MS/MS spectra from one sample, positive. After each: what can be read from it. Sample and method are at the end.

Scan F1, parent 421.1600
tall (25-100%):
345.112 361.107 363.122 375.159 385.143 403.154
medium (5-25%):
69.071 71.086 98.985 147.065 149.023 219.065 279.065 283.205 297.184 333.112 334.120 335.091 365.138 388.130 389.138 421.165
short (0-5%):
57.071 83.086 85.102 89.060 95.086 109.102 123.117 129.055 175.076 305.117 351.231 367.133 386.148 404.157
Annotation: By mass alone: 71.086 C5H11+, 69.071 C5H9+. No confident formula. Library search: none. Eluted at 56.3 min.

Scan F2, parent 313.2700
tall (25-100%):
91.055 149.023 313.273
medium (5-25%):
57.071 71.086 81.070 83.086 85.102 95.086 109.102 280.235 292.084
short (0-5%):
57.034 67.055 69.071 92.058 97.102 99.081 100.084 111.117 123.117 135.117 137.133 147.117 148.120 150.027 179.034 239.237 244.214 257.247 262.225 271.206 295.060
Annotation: By mass alone: 109.102 C8H13+, 95.086 C7H11+, 91.055 C7H7+, 85.102 C6H13+, 83.086 C6H11+, 81.070 C6H9+, 71.086 C5H11+, 57.071 C4H9+. No confident formula. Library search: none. Eluted at 56.6 min.

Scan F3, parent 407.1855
tall (25-100%):
321.112 [C20H17O4+] 323.128 [C20H19O4+] 339.123 [C20H19O5+] 389.174 [C25H25O4+] 407.185 [precursor]
medium (5-25%):
69.071 [C5H9+] 149.023 [C8H5O3+] 283.060 [C16H11O5+] 322.116 324.131 325.143 [C20H21O4+] 338.113 340.126 351.122 [C21H19O5+] 379.191 [C24H27O4+] 389.284 390.178
short (0-5%):
71.086 83.086 95.086 167.034 203.107 [C13H15O2+] 205.086 229.085 267.065 271.060 297.075 333.112 [C21H17O4+] 335.128 347.129 352.126 365.137 371.165 377.174 378.178 388.162
Annotation: [M+H]+ of C25H26O5; a weak lead is Shamixanthone, C=C(C)C1COc2c(C)cc3oc4c(CC=C(C)C)ccc(O)c4c(=O)c3c2C1O or something close to it. Confidence 0.51. Eluted at 55.7 min.
Possible structures for C25H26O5 [M+H]+ (probability): Shamixanthone, C=C(C)C1COc2c(C)cc3oc4c(CC=C(C)C)ccc(O)c4c(=O)c3c2C1O: 0.28; something else: 0.72

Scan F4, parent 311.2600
tall (25-100%):
71.086 [C5H11+] 81.070 [C6H9+] 95.086 [C7H11+] 99.081 [C6H11O+] 147.117 [C11H15+] 243.211 [C18H27+] 261.221 [C18H29O+] 279.232 [C18H31O2+]
medium (5-25%):
67.055 [C5H7+] 69.071 [C5H9+] 83.086 [C6H11+] 97.102 [C7H13+] 107.086 [C8H11+] 109.101 [C8H13+] 121.101 [C9H13+] 123.117 [C9H15+] 125.096 [C8H13O+] 131.086 [C10H11+] 135.117 [C10H15+] 137.132 [C10H17+] 149.132 [C11H17+] 151.148 [C11H19+] 153.127 [C10H17O+] 161.132 [C12H17+] 163.112 [C11H15O+] 163.148 [C12H19+] 165.127 [C11H17O+] 167.143 [C11H19O+] 173.133 181.159 [C12H21O+] 233.226 [C17H29+] 251.237 [C17H31O+] 270.279 280.235 293.247 [C19H33O2+] 311.257 [precursor]
Annotation: Tentatively the lipid FA 18:2;O methyl ester (C19H34O3, [M+H]+). Confidence 0.63. Eluted at 56.5 min.

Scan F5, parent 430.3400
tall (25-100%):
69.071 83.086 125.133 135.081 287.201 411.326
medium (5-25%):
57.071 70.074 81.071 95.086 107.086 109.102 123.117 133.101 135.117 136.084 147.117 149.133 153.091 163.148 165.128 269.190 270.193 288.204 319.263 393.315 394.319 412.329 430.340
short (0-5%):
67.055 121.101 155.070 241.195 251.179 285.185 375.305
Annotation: By mass alone: 163.148 C12H19+, 149.133 C11H17+, 147.117 C11H15+, 135.117 C10H15+, 133.101 C10H13+, 125.133 C9H17+, 123.117 C9H15+, 109.102 C8H13+, 107.086 C8H11+, 95.086 C7H11+, 83.086 C6H11+, 81.071 C6H9+, 69.071 C5H9+, 57.071 C4H9+. No confident formula. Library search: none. Eluted at 55.9 min.

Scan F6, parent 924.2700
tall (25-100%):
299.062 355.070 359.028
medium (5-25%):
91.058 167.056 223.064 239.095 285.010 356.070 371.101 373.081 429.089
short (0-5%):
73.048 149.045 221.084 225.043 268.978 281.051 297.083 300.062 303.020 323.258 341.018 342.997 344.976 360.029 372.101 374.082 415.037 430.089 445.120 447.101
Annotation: Likely siloxane background ion. Confidence 0.95. Eluted at 55.8 min.

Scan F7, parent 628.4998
tall (25-100%):
89.060 [C4H9O2+] 133.086 [C6H13O3+] 177.112 [C8H17O4+]
medium (5-25%):
59.050 [C3H7O+] 87.045 [C4H7O2+] 221.138 [C10H21O5+] 329.247 [C22H33O2+] 415.254 [C18H39O10+]
short (0-5%):
73.029 73.065 101.060 102.068 103.076 107.071 111.117 115.076 117.091 [C6H13O2+] 124.081 131.070 134.089 161.117 175.097 175.133 178.116 195.123 239.149 257.226 267.211 283.175 285.222 327.201 330.251 355.069 371.228 416.258
Annotation: [M+NH4]+ of C32H66O10; a weak lead is CCCCCCCCCCCCCCOCCOCCOCCOCCOCCOCCOCCOCCOCCO or something close to it. Confidence 0.63. Eluted at 56.0 min.
Possible structures for C32H66O10 [M+NH4]+ (probability): CCCCCCCCCCCCCCOCCOCCOCCOCCOCCOCCOCCOCCOCCO: 0.63; something else: 0.37

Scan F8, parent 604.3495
tall (25-100%):
72.081 [C4H10N+] 219.149 [C13H19N2O+] 247.144 [C14H19N2O2+] 290.150 [C15H20N3O3+] 305.247 [C20H33O2+]
medium (5-25%):
59.050 [C3H7O+] 87.045 [C4H7O2+] 89.060 117.103 [C5H13N2O+] 120.081 [C8H10N+] 133.086 146.060 [C9H8NO+] 171.149 [C9H19N2O+] 174.055 [C10H8NO2+] 177.112 199.144 [C10H19N2O2+] 214.122 [C14H16NO+] 242.117 [C15H16NO2+] 243.211 [C18H27+] 259.144 [C15H19N2O2+] 261.221 [C18H29O+] 301.190 316.165 [C17H22N3O3+] 338.149 [C19H20N3O3+] 344.161 [C18H22N3O4+] 346.212 [C19H28N3O3+] 349.274 [C22H37O3+] 358.212 [C20H28N3O3+] 415.234 [C22H31N4O4+] 437.218 [C24H29N4O4+] 529.149
short (0-5%):
69.071 [C5H9+] 287.236 321.123 [C19H17N2O3+] 389.218 [C20H29N4O4+] 536.287 [C29H38N5O5+]
Annotation: [M+H]+ of C34H45N5O5; a weak lead is Nidulanin A, C=CC(C)(C)Nc1ccccc1C(=O)CC1NC(=O)C(C(C)C)NC(=O)C(C(C)C)NC(=O)C(Cc2ccccc2)NC1=O or something close to it. Confidence 0.51. Eluted at 55.6 min.
Possible structures for C34H45N5O5 [M+H]+ (probability): Nidulanin A, C=CC(C)(C)Nc1ccccc1C(=O)CC1NC(=O)C(C(C)C)NC(=O)C(C(C)C)NC(=O)C(Cc2ccccc2)NC1=O: 0.39; C=CC(C)(C)Nc1ccccc1C(=O)CC1NC(=O)C(Cc2ccccc2)NC(=O)C(C(C)C)NC(=O)C(C(C)C)NC1=O: 0.16; something else: 0.45

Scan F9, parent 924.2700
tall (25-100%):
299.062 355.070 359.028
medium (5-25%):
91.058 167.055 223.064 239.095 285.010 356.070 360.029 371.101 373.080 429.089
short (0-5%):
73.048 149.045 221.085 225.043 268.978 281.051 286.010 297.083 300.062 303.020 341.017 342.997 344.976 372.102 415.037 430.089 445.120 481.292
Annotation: Likely siloxane background ion. Confidence 0.95. Eluted at 56.3 min.

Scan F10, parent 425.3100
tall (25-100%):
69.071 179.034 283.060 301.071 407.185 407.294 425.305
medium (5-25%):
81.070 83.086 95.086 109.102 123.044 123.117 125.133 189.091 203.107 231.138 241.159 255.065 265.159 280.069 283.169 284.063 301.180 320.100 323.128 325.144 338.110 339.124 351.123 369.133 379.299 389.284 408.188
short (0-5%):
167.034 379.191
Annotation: Tentative composition C21H45O8+. The call may need more than this one scan. Some main peaks are unassigned, so the spectrum may be mixed. Eluted at 56.4 min.

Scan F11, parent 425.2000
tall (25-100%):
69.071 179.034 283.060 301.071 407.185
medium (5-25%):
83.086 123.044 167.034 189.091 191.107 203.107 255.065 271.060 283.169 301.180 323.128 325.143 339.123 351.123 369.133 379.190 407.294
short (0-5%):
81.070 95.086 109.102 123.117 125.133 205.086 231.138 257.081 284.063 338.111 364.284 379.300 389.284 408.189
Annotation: By mass alone: 83.086 C6H11+, 69.071 C5H9+. No confident formula. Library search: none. Eluted at 56.1 min.

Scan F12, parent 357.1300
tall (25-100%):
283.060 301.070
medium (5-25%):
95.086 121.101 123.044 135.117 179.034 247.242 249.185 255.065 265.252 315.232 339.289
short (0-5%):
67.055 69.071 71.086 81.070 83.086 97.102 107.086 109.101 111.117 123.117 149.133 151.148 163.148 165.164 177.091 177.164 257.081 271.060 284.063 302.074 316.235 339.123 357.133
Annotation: By mass alone: 135.117 C10H15+, 121.101 C9H13+, 95.086 C7H11+. Ranked ion formulas (unconfirmed): C13H26O9P+ 0.39. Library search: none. Eluted at 56.6 min.

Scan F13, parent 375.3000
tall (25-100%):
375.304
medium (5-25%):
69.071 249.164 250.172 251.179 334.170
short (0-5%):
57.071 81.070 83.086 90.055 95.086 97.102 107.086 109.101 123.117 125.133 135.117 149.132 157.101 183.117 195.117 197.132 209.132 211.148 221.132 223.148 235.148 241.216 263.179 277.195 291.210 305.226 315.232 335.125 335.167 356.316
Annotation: By mass alone: 157.101 C12H13+, 149.132 C11H17+, 135.117 C10H15+, 125.133 C9H17+, 123.117 C9H15+, 109.101 C8H13+, 107.086 C8H11+, 97.102 C7H13+, 95.086 C7H11+, 90.055 C3H8NO2+, 83.086 C6H11+, 81.070 C6H9+, 69.071 C5H9+, 57.071 C4H9+. Ranked ion formulas (unconfirmed): C23H39N2O2+ 0.13. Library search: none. Eluted at 56.8 min.

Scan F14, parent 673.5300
tall (25-100%):
89.060 133.086 177.112
medium (5-25%):
59.050 [C3H7O+] 87.045 [C4H7O2+] 90.064 117.091 [C6H13O2+] 134.089 247.144 [C14H19N2O2+] 329.247 [C22H33O2+] 331.263 [C22H35O2+] 459.280
short (0-5%):
72.081 73.029 73.066 101.060 103.076 107.071 115.076 131.070 147.102 175.097 175.133 178.115 184.073 [C5H15NO4P+] 191.128 219.150 221.138 233.175 239.149 283.175 316.165 327.202 330.250 371.228 460.284
Annotation: Tentative composition C37H74N2O6P+. The call may need more than this one scan. Confidence 0.65. Eluted at 56.1 min.

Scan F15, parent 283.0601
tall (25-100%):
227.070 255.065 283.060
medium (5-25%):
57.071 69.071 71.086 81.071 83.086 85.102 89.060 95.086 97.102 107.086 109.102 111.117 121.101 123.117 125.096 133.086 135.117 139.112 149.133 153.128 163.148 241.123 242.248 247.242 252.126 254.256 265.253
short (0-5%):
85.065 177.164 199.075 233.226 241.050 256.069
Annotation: Composition C16H11O5+; not identified further. Eluted at 55.9 min.

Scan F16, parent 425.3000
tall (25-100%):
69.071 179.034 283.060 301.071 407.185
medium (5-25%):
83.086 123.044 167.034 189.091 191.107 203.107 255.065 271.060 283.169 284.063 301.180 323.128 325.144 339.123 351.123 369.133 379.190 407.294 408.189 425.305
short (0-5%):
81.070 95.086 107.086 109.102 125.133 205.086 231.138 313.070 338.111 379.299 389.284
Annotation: By mass alone: 83.086 C6H11+, 69.071 C5H9+. No confident formula. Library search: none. Eluted at 56.1 min.

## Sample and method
Source: Aspergillus nidulans
Acquired on: Q Exactive
Preparation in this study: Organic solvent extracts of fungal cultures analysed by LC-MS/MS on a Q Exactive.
Sample: strain: FGSC A4; extract: organic solvent extract; genotype: wild type
Title: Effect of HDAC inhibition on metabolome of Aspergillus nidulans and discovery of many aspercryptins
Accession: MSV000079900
